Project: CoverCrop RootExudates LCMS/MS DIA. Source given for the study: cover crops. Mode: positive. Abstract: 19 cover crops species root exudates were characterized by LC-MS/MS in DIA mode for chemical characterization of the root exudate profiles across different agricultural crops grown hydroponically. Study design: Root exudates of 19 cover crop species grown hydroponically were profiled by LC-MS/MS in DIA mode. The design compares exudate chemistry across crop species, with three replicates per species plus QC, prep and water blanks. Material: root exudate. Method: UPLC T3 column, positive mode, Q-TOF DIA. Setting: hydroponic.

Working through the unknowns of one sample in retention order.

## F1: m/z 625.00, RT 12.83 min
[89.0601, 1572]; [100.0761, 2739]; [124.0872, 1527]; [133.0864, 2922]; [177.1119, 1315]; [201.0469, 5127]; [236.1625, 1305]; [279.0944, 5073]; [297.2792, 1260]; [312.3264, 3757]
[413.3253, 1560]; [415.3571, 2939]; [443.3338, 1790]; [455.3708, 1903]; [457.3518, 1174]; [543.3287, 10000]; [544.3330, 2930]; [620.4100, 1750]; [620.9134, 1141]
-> Reads as siloxane background ion. A better scan would help confirm this.

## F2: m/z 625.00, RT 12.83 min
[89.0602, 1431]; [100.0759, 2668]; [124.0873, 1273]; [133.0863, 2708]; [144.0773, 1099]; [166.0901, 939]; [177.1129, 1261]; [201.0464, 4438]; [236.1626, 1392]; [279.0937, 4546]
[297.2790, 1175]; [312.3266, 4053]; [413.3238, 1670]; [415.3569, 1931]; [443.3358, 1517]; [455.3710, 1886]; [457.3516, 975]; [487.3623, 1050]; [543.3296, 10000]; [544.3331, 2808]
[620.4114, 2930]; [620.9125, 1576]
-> Reads as siloxane background ion. A better scan would help confirm this.

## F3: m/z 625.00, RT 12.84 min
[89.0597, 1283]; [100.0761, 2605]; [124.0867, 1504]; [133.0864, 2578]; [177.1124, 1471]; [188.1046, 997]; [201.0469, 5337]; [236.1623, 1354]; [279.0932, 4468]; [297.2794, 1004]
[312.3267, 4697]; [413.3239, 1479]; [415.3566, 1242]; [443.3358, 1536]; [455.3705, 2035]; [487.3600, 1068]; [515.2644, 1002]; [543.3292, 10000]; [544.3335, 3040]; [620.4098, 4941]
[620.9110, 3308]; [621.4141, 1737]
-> Reads as siloxane background ion. A better scan would help confirm this.

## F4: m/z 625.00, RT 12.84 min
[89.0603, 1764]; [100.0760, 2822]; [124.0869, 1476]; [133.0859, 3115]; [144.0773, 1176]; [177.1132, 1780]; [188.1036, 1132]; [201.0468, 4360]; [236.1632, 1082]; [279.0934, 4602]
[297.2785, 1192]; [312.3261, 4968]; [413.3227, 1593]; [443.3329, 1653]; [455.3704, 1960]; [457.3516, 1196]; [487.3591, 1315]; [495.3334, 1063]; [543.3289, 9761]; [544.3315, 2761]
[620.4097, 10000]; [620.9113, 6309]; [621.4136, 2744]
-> Reads as siloxane background ion. A better scan would help confirm this.

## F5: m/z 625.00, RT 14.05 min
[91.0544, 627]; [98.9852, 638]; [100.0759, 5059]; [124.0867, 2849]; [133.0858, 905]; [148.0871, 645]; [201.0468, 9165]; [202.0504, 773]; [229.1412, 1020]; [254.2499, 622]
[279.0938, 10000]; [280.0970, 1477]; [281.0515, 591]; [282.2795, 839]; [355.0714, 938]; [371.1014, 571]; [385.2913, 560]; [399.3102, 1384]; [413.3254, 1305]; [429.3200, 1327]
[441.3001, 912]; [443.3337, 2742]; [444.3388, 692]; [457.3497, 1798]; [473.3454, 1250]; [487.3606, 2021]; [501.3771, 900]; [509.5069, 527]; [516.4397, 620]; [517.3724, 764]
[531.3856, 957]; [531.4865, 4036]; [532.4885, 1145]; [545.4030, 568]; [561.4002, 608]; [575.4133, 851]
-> Reads as siloxane background ion. A better scan would help confirm this.

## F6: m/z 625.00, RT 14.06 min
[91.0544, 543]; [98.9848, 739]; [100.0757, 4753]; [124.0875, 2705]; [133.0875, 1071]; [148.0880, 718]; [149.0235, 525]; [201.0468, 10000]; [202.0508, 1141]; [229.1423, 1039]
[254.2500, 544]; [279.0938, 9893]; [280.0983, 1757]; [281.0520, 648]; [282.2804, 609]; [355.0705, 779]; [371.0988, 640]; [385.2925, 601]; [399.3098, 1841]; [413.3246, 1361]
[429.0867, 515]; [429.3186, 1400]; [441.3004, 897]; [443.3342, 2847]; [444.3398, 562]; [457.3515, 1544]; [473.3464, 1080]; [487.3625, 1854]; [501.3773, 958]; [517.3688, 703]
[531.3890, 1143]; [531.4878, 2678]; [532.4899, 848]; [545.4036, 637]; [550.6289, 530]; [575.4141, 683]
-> Reads as siloxane background ion. A better scan would help confirm this.

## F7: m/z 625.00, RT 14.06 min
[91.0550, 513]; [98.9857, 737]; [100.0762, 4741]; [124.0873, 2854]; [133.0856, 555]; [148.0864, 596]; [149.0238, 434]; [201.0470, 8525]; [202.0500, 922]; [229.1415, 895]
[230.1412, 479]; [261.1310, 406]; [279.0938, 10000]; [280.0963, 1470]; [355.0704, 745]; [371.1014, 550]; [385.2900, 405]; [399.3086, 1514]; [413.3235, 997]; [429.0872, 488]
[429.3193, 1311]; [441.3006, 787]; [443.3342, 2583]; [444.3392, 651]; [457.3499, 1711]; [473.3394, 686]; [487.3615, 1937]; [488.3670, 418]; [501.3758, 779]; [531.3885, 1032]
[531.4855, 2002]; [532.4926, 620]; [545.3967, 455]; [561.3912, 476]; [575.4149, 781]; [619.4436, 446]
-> Reads as siloxane background ion. A better scan would help confirm this.

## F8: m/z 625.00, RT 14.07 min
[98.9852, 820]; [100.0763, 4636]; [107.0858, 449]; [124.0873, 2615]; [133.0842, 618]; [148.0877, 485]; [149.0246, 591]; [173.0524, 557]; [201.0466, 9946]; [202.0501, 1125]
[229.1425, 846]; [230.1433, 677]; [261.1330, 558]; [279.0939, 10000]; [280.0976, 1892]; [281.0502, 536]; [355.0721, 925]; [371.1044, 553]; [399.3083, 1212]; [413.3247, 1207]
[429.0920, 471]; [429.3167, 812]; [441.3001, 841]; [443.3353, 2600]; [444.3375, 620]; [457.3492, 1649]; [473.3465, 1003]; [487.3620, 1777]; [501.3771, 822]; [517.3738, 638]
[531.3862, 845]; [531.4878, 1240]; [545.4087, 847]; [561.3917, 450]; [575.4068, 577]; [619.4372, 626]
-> Reads as siloxane background ion. A better scan would help confirm this.
